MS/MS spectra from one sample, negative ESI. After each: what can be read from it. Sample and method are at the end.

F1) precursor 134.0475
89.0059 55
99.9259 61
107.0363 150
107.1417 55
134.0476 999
The ion is C5H4N5-. RT = 227 s Energy setting: 40.

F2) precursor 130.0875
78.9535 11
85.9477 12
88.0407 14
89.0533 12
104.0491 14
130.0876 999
The ion is C6H12NO2-. RT = 231 s Energy setting: 40.

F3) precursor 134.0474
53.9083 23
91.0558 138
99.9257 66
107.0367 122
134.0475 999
The ion is C5H4N5-. RT = 239 s Energy setting: 40.

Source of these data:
Organism: Mus musculus
Mass spectrometer: Thermo Q Exactive Plus Orbitrap
Study design: Bone marrow-derived macrophages from wild-type and ApoE-knockout mice were profiled by HILIC LC-MS metabolomics to test how ApoE affects mitochondrial and central carbon metabolism. Wild-type cells were also stimulated with IL-4.
Preparation in this study: BMDMs extracted with cold 80:20 methanol/water; HILIC XBridge Amide column, pH 9 ammonium acetate/hydroxide and acetonitrile gradient; Q Exactive, positive/negative polarity switching, data-dependent MS2.
Run details: dose: 20 ng/mL; material: bone marrow-derived macrophages; treatment: IL-4; genotype: wild type; time: 16 hours
Dataset: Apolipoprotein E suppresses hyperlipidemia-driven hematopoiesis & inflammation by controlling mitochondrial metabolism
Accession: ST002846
